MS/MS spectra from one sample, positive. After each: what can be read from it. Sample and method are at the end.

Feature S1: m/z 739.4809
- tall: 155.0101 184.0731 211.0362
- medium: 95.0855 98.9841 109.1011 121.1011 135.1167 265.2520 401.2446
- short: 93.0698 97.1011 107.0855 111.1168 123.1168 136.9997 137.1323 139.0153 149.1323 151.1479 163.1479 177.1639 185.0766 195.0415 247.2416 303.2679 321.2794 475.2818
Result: Low-mass fragments fit 149.1323 C11H17+, 135.1167 C10H15+, 123.1168 C9H15+, 121.1011 C9H13+, 109.1011 C8H13+, 107.0855 C8H11+, 97.1011 C7H13+, 95.0855 C7H11+. Retention 49.9 min.

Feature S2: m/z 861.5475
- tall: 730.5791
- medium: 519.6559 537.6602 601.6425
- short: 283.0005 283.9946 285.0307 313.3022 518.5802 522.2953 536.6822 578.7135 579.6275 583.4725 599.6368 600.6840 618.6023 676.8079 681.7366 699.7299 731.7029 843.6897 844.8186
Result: The ion is C45H82O13P+. Another ion of the same compound would help confirm this. Some main peaks are unassigned, so the spectrum may be mixed. Retention 51.0 min.

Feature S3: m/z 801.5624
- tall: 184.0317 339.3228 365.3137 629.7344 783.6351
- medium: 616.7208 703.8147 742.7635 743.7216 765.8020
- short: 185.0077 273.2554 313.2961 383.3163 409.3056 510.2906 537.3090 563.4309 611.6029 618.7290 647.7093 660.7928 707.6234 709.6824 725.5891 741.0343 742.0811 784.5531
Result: Ion formula probably C44H82O10P+. A better scan would help confirm this. Some main peaks are unassigned, so the spectrum may be mixed. Retention 51.0 min.

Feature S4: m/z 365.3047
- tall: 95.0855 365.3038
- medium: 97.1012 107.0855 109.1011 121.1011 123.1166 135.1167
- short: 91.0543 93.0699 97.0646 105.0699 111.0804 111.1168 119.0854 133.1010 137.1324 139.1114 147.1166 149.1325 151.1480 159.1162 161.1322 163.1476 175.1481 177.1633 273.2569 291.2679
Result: Tentatively the lipid MG 20:2 (C23H42O4, [M+H-H2O]+). Estimated probability 0.50. Retention 51.0 min.
Fragment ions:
  91.0543 C7H7+
  93.0699 C7H9+
  95.0855 C7H11+
  97.0646 C6H9O+
  97.1012 C7H13+
  105.0699 C8H9+
  107.0855 C8H11+
  109.1011 C8H13+
  111.0804 C7H11O+
  111.1168 C8H15+
  119.0854 C9H11+
  121.1011 C9H13+
  123.1166 C9H15+
  133.1010 C10H13+
  135.1167 C10H15+
  137.1324 C10H17+
  139.1114 C9H15O+
  147.1166 C11H15+
  149.1325 C11H17+
  151.1480 C11H19+
  159.1162 C12H15+
  161.1322 C12H17+
  163.1476 C12H19+
  175.1481 C13H19+
  177.1633 C13H21+
  273.2569 C20H33+
  291.2679 C20H35O+
  365.3038 precursor

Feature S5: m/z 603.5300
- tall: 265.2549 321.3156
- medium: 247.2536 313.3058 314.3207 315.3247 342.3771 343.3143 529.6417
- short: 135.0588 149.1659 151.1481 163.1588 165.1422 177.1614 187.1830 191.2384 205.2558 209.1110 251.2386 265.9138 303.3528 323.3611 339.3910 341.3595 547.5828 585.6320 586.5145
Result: Ion formula probably C39H71O4+. A better scan would help confirm this. Retention 51.1 min.

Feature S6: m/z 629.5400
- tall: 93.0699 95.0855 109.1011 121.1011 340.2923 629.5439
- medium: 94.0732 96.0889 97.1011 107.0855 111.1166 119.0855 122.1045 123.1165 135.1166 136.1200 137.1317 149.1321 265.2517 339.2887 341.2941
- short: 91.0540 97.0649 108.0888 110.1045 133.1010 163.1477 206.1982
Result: Low-mass fragments fit 163.1477 C12H19+, 149.1321 C11H17+, 137.1317 C10H17+, 135.1166 C10H15+, 133.1010 C10H13+, 123.1165 C9H15+, 121.1011 C9H13+, 119.0855 C9H11+, 111.1166 C8H15+, 109.1011 C8H13+, 107.0855 C8H11+, 97.1011 C7H13+, 95.0855 C7H11+, 93.0699 C7H9+, 91.0540 C7H7+. Retention 51.4 min.

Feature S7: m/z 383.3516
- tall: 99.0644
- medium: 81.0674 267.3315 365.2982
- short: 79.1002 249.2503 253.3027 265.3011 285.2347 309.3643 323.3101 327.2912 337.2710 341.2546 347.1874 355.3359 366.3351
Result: The ion is C24H47O3+. A better scan would help confirm this. Some main peaks are unassigned, so the spectrum may be mixed. Retention 51.8 min.

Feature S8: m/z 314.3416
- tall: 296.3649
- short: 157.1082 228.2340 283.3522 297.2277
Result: Ion formula probably C20H44NO+. A better scan would help confirm this. Some main peaks are unassigned, so the spectrum may be mixed. Retention 52.0 min.

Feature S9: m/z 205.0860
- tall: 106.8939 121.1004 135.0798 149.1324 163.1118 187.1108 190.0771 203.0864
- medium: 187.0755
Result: Ion formula probably C12H13O3+. Retention 52.0 min.

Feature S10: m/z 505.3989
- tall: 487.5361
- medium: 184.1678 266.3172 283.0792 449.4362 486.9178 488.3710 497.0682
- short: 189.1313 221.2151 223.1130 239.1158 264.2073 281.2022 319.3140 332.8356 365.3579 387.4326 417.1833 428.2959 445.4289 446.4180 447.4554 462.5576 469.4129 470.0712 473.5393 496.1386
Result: Ion formula probably C30H53N2O4+. Some main peaks are unassigned, so the spectrum may be mixed. Retention 52.8 min.

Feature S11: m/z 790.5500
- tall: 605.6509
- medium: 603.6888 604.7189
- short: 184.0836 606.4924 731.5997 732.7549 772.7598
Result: Ion formula probably C42H79NO10P+. The selected precursor is its M+2 isotope peak. Retention 53.0 min.

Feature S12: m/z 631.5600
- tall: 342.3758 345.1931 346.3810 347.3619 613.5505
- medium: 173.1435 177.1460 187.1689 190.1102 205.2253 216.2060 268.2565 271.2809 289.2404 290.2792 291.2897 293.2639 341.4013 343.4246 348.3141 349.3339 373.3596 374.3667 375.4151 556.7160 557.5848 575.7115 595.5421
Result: Precursor loses H2O to 613.5505, 2 H2O to 595.5421. Retention 53.5 min.

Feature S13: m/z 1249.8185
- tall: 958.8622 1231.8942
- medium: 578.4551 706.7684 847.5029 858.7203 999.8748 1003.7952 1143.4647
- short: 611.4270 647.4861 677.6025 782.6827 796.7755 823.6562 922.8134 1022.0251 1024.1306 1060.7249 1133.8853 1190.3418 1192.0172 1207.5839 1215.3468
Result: Tentatively the lipid CL 55:0 (C64H124O17P2, [M+Na]+). Estimated probability 0.51. Retention 53.6 min.

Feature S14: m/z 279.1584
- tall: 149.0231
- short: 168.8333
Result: Ion C16H23O4+, likely [M+H]+ of C16H22O4; structure open. Likely class: Benzene and substituted derivatives. Estimated probability 0.90. Retention 54.6 min.
Fragment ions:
  149.0231 C8H5O3+
Structure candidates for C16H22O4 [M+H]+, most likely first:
  Dibutyl phthalate, CCCCOC(=O)c1ccccc1C(=O)OCCCC (30%)
  Diisobutyl phthalate, CC(C)COC(=O)c1ccccc1C(=O)OCC(C)C (6%)
  Octyl hydrogen phthalate, CCCCCCCCOC(=O)c1ccccc1C(=O)O (6%)
  something else (58%)

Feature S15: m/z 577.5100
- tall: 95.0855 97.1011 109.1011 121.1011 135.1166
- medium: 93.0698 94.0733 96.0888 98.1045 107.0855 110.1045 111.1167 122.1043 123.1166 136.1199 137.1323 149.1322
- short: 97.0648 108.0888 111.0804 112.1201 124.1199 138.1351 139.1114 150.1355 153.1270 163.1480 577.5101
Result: Low-mass fragments fit 163.1480 C12H19+, 149.1322 C11H17+, 137.1323 C10H17+, 135.1166 C10H15+, 123.1166 C9H15+, 121.1011 C9H13+, 111.1167 C8H15+, 109.1011 C8H13+, 107.0855 C8H11+, 97.1011 C7H13+, 95.0855 C7H11+, 93.0698 C7H9+. Retention 55.3 min.

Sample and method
Organism: Homo sapiens
Instrument: LTQ Orbitrap Velos
Preparation in this study: MPLEx chloroform/methanol extraction of cells; lipid (organic) phase dried and analysed by reversed-phase LC-MS/MS on LTQ Orbitrap Velos, positive mode, HSS T3 column.
This injection: extract: MPLEx chloroform/methanol, lipid phase; treatment: icMERS-CoV infection; material: primary human airway epithelial cells; method: lipidomics, positive mode, LC-MS/MS, LTQ Orbitrap Velos; time: 0 h
Data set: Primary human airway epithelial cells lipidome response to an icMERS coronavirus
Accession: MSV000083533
